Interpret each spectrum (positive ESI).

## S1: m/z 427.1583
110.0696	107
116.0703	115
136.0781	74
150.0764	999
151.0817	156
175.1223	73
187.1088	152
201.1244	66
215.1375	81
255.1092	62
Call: By mass alone: 116.0703 C5H10NO2+. Formula: undetermined. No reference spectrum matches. Retention 184 s.

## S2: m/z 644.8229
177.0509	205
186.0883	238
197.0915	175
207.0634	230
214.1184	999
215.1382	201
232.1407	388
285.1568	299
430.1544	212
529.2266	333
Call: Formula: undetermined. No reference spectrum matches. Retention 197 s.

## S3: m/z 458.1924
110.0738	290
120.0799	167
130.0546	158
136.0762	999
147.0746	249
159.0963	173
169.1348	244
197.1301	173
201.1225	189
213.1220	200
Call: By mass alone: 120.0799 C8H10N+. Formula: undetermined. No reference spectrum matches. Retention 198 s.

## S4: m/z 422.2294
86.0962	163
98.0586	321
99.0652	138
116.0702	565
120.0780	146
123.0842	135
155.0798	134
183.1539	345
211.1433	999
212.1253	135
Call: Ion C21H32N3O6+, likely [M+H]+ of C21H31N3O6; structure open. This scan alone may not settle the call. (p = 0.72). Retention 209 s.
Peak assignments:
211.1433 = C11H19N2O2+
116.0702 = C5H10NO2+
86.0962 = C5H12N+

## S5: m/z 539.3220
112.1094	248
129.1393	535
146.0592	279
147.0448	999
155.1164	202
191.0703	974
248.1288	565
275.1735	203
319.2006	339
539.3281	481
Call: Formula: undetermined. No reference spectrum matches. Retention 233 s.

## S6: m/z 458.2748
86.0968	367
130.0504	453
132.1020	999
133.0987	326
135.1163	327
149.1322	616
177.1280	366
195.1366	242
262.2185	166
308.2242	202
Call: By mass alone: 149.1322 C11H17+, 135.1163 C10H15+, 132.1020 C6H14NO2+, 86.0968 C5H12N+. Formula: undetermined. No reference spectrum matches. Retention 279 s.

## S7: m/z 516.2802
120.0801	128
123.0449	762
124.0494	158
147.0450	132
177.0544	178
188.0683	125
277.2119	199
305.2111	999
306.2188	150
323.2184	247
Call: Best ion formula, uncertain: C25H42NO10+. This scan alone may not settle the call. Retention 322 s.

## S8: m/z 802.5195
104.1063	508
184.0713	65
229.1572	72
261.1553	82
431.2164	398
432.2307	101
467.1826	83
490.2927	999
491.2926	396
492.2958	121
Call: Best ion formula, uncertain: C42H77NO11P+. (p = 0.54). Retention 364 s.
Peak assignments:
490.2927 = C24H45NO7P+
431.2164 = C21H36O7P+
229.1572 = C16H21O+
104.1063 = C5H14NO+

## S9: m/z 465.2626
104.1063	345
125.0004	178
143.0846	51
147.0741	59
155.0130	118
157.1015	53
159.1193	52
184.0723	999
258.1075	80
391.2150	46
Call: By mass alone: 157.1015 C12H13+, 143.0846 C11H11+, 104.1063 C5H14NO+. Formula: undetermined. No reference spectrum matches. Retention 368 s.

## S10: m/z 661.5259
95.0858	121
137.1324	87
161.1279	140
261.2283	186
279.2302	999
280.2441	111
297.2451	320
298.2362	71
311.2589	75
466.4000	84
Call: Best ion formula, uncertain: C36H74N2O6P+. (p = 0.52). Retention 408 s.
Peak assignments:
466.4000 = C25H57NO4P+
298.2362 = C17H32NO3+
279.2302 = C18H31O2+
161.1279 = C7H17N2O2+
137.1324 = C10H17+
95.0858 = C7H11+

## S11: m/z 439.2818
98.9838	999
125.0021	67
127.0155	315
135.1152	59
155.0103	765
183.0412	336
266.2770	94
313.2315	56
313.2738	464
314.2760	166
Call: [M+H]+ of C21H43O7P; a weak lead is CCCCCCCCCCCCCCCC(=O)OCC(O)COP(=O)(O)OCC or something close to it. Likely class: Glycerophospholipids. (p = 0.65). Retention 445 s.
Peak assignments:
313.2738 = C19H37O3+
183.0412 = C5H12O5P+
155.0103 = C3H8O5P+
127.0155 = C2H8O4P+
98.9838 = H4O4P+
Candidates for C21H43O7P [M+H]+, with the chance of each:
0.65 CCCCCCCCCCCCCCCC(=O)OCC(O)COP(=O)(O)OCC
0.07 CCCCCCCCCCCCCCCC(=O)OCC(O)COP(=O)(OC)OC
0.28 other

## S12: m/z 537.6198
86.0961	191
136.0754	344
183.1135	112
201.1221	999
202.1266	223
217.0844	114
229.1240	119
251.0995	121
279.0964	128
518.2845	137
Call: By mass alone: 136.0754 C8H10NO+, 86.0961 C5H12N+. Formula: undetermined. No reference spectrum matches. Retention 806 s.

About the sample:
Sample origin: Mus musculus
Acquired on: maXis
Sample metadata: treatment: gavage of Glycocholic acid; health: healthy; method: C18 reverse phase, ESI positive, maXis Impact HD; background: antibiotic treated (ampicillin, vancomycin, neomycin, metronidazole); material: colon; extract: methanol-water (7:3)
Title: Antibiotic Mice All Tissue
Tags: Antibiotics, Bile Acids, Mice tissue
